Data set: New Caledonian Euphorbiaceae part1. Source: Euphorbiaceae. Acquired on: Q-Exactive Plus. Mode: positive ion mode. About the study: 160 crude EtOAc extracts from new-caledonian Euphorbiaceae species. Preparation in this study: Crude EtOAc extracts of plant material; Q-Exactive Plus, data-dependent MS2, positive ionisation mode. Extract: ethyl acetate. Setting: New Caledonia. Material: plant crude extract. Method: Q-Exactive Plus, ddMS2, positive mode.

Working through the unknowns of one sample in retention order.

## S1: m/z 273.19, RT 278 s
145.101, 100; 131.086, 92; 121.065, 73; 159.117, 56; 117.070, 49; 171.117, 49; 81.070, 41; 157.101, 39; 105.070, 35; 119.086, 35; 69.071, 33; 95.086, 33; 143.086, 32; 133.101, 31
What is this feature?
Small ions: 95.086 C7H11+, 81.070 C6H9+, 69.071 C5H9+. No confident formula. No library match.

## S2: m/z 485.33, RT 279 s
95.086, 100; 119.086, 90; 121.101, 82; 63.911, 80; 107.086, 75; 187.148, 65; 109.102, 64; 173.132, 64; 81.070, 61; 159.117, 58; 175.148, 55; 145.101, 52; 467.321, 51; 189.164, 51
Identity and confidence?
Small ions: 119.086 C9H11+, 109.102 C8H13+, 107.086 C8H11+, 95.086 C7H11+, 81.070 C6H9+. No confident formula. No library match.

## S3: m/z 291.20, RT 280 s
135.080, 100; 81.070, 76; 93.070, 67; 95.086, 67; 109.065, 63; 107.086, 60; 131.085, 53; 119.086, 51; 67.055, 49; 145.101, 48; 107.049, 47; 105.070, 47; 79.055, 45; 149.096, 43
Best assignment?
Small ions: 81.070 C6H9+, 79.055 C6H7+, 67.055 C5H7+. No confident formula. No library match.

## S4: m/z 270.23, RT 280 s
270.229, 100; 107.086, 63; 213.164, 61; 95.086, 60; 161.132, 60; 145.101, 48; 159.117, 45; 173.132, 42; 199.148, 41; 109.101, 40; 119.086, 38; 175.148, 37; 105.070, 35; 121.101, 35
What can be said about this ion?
No confident formula. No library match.

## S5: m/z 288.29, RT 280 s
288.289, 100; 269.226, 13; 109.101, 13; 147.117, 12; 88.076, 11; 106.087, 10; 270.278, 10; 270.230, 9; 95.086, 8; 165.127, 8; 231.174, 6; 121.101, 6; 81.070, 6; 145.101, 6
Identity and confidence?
Small ions: 106.087 C4H12NO2+, 88.076 C4H10NO+, 81.070 C6H9+. No confident formula. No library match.

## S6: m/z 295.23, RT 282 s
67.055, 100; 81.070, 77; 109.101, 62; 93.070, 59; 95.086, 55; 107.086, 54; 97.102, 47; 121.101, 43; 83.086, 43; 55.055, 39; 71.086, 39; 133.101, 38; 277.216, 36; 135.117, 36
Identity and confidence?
Small ions: 95.086 C7H11+, 93.070 C7H9+, 83.086 C6H11+, 81.070 C6H9+, 71.086 C5H11+, 67.055 C5H7+, 55.055 C4H7+. No confident formula. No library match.

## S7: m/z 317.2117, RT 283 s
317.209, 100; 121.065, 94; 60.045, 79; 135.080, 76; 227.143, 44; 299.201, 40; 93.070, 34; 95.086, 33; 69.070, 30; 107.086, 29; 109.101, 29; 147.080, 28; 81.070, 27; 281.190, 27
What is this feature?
Small ions: 109.101 C8H13+, 107.086 C8H11+, 95.086 C7H11+, 93.070 C7H9+, 81.070 C6H9+, 69.070 C5H9+, 60.045 C2H6NO+. No confident formula. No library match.

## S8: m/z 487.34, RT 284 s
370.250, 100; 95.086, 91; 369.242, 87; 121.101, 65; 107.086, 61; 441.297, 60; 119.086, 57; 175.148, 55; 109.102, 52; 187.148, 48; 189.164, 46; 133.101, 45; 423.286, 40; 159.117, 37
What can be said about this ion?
Small ions: 119.086 C9H11+, 109.102 C8H13+, 107.086 C8H11+, 95.086 C7H11+. No confident formula. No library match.

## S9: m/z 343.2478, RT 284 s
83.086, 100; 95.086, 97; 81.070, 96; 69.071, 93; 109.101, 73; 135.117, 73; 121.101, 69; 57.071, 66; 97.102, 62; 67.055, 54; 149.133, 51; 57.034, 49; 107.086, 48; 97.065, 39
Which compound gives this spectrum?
Small ions: 149.133 C11H17+, 109.101 C8H13+, 107.086 C8H11+, 97.102 C7H13+, 95.086 C7H11+, 83.086 C6H11+, 81.070 C6H9+, 69.071 C5H9+, 67.055 C5H7+, 57.071 C4H9+, 57.034 C3H5O+. No confident formula. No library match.

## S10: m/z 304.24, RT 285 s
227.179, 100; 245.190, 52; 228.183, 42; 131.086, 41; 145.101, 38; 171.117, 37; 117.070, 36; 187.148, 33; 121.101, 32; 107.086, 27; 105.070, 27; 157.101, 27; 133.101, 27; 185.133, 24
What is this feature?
Small ions: 131.086 C10H11+, 117.070 C9H9+, 107.086 C8H11+, 105.070 C8H9+. No confident formula. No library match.

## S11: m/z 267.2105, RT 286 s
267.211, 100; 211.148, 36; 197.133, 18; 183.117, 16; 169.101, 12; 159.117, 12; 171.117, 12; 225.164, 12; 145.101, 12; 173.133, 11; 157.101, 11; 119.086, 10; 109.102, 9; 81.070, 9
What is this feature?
Small ions: 157.101 C12H13+, 119.086 C9H11+, 109.102 C8H13+, 81.070 C6H9+. No confident formula. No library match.

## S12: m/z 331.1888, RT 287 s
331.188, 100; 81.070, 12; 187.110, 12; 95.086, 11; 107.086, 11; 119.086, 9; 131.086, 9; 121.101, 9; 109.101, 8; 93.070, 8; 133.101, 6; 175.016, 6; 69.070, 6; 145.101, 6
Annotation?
Small ions: 131.086 C10H11+, 119.086 C9H11+, 109.101 C8H13+, 107.086 C8H11+, 95.086 C7H11+, 93.070 C7H9+, 81.070 C6H9+, 69.070 C5H9+. No confident formula. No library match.

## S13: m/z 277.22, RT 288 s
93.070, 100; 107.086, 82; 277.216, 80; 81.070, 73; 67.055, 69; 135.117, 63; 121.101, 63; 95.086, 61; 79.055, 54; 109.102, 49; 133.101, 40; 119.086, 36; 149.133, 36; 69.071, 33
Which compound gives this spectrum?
Small ions: 69.071 C5H9+, 67.055 C5H7+. No confident formula. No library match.

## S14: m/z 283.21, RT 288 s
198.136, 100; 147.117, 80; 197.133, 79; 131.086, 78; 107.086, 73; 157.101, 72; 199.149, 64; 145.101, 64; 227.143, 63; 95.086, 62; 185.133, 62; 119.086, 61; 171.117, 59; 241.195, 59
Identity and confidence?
Small ions: 107.086 C8H11+, 95.086 C7H11+. No confident formula. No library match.

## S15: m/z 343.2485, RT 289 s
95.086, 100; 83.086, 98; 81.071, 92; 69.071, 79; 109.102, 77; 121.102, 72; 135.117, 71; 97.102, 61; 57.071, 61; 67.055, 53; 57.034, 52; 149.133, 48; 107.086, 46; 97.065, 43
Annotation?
Small ions: 149.133 C11H17+, 109.102 C8H13+, 107.086 C8H11+, 97.102 C7H13+, 95.086 C7H11+, 83.086 C6H11+, 81.071 C6H9+, 69.071 C5H9+, 67.055 C5H7+, 57.071 C4H9+, 57.034 C3H5O+. No confident formula. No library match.

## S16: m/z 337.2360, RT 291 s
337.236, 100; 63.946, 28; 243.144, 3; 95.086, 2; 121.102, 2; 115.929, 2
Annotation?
Small ions: 95.086 C7H11+. No confident formula. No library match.

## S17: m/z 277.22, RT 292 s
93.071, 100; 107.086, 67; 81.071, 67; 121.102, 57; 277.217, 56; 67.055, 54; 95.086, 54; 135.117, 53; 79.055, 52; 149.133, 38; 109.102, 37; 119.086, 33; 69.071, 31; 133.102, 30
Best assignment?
Small ions: 69.071 C5H9+, 67.055 C5H7+. No confident formula. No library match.

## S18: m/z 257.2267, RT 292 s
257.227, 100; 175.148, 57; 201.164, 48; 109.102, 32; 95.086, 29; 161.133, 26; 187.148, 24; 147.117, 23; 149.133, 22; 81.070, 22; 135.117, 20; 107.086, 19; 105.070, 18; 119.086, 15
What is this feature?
Small ions: 161.133 C12H17+, 149.133 C11H17+, 119.086 C9H11+, 109.102 C8H13+, 107.086 C8H11+, 105.070 C8H9+, 95.086 C7H11+, 81.070 C6H9+. No confident formula. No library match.

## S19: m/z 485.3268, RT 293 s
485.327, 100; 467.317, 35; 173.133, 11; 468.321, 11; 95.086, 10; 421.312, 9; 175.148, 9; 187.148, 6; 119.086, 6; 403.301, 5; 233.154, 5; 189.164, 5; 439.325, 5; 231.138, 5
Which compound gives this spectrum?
Small ions: 173.133 C13H17+, 119.086 C9H11+, 95.086 C7H11+. No confident formula. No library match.

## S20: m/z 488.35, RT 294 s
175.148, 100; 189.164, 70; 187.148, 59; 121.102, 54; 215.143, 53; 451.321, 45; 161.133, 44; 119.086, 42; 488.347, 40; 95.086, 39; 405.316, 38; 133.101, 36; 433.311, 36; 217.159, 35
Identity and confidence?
Ion C30H47O5+, likely [M+H]+ of C30H46O5; structure open. The selected precursor is its M+1 isotope peak.

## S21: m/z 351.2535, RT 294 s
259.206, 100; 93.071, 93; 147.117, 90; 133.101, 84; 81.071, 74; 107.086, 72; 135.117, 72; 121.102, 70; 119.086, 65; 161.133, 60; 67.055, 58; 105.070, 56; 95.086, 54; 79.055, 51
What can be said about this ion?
Small ions: 161.133 C12H17+, 119.086 C9H11+, 107.086 C8H11+, 105.070 C8H9+, 95.086 C7H11+, 93.071 C7H9+, 81.071 C6H9+, 79.055 C6H7+, 67.055 C5H7+. No confident formula. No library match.

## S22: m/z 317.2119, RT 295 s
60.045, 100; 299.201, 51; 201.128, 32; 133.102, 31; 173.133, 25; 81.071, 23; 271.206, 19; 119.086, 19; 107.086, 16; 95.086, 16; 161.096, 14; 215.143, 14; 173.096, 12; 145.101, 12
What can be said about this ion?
Small ions: 119.086 C9H11+, 107.086 C8H11+, 95.086 C7H11+, 81.071 C6H9+, 60.045 C2H6NO+. No confident formula. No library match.

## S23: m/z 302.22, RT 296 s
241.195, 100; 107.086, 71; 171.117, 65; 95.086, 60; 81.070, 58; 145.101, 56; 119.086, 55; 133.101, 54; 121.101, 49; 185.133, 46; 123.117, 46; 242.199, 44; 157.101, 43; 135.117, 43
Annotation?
Ion formula C20H29O2+; adduct and structure open. The selected precursor is its M+1 isotope peak.

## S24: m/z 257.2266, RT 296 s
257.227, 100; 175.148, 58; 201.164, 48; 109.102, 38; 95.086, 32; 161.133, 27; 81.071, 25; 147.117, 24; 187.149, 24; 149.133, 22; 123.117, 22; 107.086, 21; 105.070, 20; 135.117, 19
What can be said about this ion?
Small ions: 161.133 C12H17+, 149.133 C11H17+, 109.102 C8H13+, 107.086 C8H11+, 105.070 C8H9+, 95.086 C7H11+, 81.071 C6H9+. No confident formula. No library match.

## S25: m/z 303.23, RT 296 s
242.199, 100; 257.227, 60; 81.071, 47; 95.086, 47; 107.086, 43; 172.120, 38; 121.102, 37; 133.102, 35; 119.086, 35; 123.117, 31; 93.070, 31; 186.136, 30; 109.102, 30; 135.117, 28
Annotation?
Small ions: 119.086 C9H11+, 109.102 C8H13+, 107.086 C8H11+, 95.086 C7H11+, 93.070 C7H9+, 81.071 C6H9+. No confident formula. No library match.

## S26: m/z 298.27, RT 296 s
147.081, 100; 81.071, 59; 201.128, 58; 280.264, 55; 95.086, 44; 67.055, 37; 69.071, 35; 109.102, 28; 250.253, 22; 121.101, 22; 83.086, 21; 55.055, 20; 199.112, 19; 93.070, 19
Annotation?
Small ions: 95.086 C7H11+, 93.070 C7H9+, 83.086 C6H11+, 81.071 C6H9+, 69.071 C5H9+, 67.055 C5H7+, 55.055 C4H7+. No confident formula. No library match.

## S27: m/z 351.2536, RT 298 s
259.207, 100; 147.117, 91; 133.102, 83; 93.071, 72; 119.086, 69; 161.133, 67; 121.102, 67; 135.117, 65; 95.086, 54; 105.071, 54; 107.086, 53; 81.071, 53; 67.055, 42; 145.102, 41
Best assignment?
Small ions: 161.133 C12H17+, 119.086 C9H11+, 107.086 C8H11+, 105.071 C8H9+, 95.086 C7H11+, 93.071 C7H9+, 81.071 C6H9+, 67.055 C5H7+. No confident formula. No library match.

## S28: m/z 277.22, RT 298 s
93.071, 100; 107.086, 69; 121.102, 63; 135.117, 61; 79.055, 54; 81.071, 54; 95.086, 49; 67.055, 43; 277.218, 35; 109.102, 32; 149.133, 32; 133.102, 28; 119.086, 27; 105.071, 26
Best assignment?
Small ions: 67.055 C5H7+. No confident formula. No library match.

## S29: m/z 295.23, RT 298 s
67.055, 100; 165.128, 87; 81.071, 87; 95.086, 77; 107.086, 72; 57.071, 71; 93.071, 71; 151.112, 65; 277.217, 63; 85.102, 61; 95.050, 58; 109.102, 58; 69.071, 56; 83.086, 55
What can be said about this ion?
Small ions: 107.086 C8H11+, 95.086 C7H11+, 93.071 C7H9+, 85.102 C6H13+, 83.086 C6H11+, 81.071 C6H9+, 69.071 C5H9+, 67.055 C5H7+, 57.071 C4H9+. No confident formula. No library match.
